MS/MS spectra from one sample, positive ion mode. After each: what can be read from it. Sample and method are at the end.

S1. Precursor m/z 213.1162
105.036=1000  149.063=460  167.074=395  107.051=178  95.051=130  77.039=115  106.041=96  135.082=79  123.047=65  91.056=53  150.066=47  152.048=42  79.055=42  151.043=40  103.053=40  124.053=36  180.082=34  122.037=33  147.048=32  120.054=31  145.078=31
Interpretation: Mass differences fit C2H6O to 167.074. Small ions: 77.039 C6H5+. No confident formula. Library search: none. Eluted at 2.5 min.

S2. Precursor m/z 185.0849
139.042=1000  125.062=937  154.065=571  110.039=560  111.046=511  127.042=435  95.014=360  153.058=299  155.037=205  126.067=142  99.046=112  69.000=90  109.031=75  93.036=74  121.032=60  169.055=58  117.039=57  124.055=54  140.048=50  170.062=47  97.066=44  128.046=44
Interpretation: Mass differences fit CH4O to 153.058, C2H6O to 139.042, C2H4O2 to 125.062. No confident formula. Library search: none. Eluted at 2.5 min.

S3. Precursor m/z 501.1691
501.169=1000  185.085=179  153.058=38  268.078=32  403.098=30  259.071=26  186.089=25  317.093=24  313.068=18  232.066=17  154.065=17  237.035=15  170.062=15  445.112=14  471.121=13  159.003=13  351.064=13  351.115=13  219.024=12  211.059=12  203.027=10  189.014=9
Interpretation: Ranked ion formulas (unconfirmed): C25H29N2O7S+, score 0.09. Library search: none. Eluted at 2.5 min.

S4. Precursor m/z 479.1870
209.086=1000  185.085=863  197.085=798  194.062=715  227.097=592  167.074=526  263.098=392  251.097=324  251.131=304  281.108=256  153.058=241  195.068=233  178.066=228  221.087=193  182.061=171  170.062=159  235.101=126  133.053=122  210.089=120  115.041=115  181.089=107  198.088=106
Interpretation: No confident formula. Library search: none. Eluted at 2.5 min.

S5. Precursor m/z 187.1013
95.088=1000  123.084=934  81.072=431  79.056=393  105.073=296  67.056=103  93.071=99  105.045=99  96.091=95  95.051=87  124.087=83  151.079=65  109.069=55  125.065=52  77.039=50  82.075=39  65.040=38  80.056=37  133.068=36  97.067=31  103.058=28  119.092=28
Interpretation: Mass differences fit CH2O2 + H2O to 123.084. Small ions: 93.071 C7H9+, 81.072 C6H9+, 79.056 C6H7+. No confident formula. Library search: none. Eluted at 2.6 min.

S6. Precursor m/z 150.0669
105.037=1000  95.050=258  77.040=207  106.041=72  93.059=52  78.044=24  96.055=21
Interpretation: Likely formula C7H7N3O ([M+H]+, ion C7H8N3O+). Some main peaks are unassigned, so the spectrum may be mixed. Eluted at 2.8 min.

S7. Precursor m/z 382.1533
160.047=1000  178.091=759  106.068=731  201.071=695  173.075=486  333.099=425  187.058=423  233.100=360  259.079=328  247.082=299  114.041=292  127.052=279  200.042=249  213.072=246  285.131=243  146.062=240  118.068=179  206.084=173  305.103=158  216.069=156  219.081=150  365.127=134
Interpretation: Mass differences fit NH3 to 365.127. No confident formula. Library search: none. Eluted at 2.9 min.

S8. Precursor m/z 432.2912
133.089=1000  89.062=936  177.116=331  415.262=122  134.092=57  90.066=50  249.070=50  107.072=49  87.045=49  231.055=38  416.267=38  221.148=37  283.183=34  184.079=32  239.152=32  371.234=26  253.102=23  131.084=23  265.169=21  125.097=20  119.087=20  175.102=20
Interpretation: Mass differences fit NH3 to 415.262. Best ion formula, uncertain: C24H38N3O4+. This scan alone may not settle the call. Eluted at 3.0 min.

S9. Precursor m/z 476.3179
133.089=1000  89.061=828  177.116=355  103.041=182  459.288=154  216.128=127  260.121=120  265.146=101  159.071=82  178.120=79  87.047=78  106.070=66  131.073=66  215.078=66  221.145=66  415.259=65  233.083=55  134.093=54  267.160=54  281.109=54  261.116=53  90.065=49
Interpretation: Mass differences fit NH3 to 459.288. Small ions: 89.061 C4H9O2+. Possible markers: 89.061 (polyethylene glycol unit). Ranked ion formulas (unconfirmed): C23H46N3O5S+, score 0.10. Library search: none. Eluted at 3.1 min.

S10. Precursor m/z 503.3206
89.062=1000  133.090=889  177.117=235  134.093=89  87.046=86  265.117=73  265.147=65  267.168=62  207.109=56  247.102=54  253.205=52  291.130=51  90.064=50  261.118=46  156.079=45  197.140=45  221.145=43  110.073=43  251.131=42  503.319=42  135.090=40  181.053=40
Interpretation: Best ion formula, uncertain: C27H43N4O5+. This spectrum alone may not be enough to confirm it. Some main peaks are unassigned, so the spectrum may be mixed. Eluted at 3.2 min.

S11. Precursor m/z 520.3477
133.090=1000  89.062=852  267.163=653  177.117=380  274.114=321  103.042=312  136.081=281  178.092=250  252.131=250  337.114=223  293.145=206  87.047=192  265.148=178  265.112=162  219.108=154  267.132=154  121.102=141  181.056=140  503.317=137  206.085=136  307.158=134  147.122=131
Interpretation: Mass differences fit NH3 to 503.317. Small ions: 121.102 C9H13+. No confident formula. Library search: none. Eluted at 3.2 min.

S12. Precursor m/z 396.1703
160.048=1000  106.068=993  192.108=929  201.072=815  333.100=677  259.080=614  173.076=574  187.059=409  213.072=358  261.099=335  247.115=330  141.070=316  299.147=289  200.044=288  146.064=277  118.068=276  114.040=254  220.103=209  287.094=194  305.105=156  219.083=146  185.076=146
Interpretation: Mass differences fit C3H9NO2 to 305.105. No confident formula. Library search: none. Eluted at 3.4 min.

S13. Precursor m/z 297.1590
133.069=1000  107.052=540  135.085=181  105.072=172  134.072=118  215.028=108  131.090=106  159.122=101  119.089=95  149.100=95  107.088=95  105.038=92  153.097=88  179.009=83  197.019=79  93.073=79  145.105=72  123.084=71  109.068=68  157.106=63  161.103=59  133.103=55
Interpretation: Best ion formula, uncertain: C18H21N2O2+. This scan alone may not settle the call. Some main peaks are unassigned, so the spectrum may be mixed. Eluted at 3.7 min.

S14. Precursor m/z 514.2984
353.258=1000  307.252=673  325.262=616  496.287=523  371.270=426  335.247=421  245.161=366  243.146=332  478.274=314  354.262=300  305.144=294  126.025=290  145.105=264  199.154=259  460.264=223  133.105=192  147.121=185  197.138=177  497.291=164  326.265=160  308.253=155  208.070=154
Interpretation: Mass differences fit H2O to 496.287, 2 H2O to 478.274, 3 H2O to 460.264. Ranked ion formulas (unconfirmed): C25H44N3O6S+, score 0.09. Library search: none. Eluted at 3.8 min.

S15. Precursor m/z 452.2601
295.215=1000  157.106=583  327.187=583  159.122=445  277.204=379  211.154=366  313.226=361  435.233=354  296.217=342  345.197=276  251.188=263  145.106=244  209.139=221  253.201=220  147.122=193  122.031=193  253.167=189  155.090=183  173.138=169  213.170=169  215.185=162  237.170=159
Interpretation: Mass differences fit NH3 to 435.233. No confident formula. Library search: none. Eluted at 3.8 min.

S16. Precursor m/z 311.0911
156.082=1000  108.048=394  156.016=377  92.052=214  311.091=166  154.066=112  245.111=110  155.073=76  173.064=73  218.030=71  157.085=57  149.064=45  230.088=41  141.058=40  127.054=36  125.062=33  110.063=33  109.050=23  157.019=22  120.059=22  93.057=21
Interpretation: Small ions: 156.082 C11H10N+. No confident formula. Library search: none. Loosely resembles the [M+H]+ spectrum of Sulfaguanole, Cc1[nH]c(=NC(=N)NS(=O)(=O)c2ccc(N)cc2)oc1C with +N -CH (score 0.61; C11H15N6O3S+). Eluted at 3.9 min.

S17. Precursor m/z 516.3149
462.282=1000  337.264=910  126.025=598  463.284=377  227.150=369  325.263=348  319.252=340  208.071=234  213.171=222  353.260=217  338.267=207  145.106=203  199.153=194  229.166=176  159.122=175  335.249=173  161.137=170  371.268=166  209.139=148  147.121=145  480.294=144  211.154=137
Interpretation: Mass differences fit 2 H2O to 480.294, 3 H2O to 462.282. Best ion formula, uncertain: C26H46NO9+. This scan alone may not settle the call. Eluted at 4.0 min.

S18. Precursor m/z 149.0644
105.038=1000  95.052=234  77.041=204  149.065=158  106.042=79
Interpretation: Ranked ion formulas (unconfirmed): C6H13O2S+, score 0.28. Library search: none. Eluted at 4.0 min.

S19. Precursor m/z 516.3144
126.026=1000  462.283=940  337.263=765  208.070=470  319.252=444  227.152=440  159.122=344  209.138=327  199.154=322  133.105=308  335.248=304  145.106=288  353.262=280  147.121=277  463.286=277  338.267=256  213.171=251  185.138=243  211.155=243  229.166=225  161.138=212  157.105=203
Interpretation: Mass differences fit 3 H2O to 462.283. Best ion formula, uncertain: C26H46NO9+. This scan alone may not settle the call. Eluted at 4.0 min.

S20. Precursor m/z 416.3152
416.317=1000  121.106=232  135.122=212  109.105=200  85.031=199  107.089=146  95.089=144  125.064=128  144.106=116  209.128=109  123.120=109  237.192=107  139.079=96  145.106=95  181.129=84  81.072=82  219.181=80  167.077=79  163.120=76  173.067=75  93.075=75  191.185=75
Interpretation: Small ions: 81.072 C6H9+. No confident formula. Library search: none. Eluted at 4.1 min.

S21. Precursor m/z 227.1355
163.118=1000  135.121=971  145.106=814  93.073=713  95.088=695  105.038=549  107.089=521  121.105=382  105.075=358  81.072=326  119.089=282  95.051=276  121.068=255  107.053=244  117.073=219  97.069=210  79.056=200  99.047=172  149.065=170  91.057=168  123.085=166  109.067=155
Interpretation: Mass differences fit CH2O2 + H2O to 163.118. No confident formula. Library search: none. Eluted at 4.1 min.

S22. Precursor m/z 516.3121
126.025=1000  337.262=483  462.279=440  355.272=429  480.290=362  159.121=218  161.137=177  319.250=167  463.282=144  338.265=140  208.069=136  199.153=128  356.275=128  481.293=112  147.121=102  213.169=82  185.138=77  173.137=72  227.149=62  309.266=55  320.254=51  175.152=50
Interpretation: Mass differences fit 2 H2O to 480.290, 3 H2O to 462.279. Ranked ion formulas (unconfirmed): C25H46N3O6S+, score 0.11. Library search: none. Eluted at 4.2 min.

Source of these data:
Organism or sample type: Homo sapiens
Acquired on: maXis
Preparation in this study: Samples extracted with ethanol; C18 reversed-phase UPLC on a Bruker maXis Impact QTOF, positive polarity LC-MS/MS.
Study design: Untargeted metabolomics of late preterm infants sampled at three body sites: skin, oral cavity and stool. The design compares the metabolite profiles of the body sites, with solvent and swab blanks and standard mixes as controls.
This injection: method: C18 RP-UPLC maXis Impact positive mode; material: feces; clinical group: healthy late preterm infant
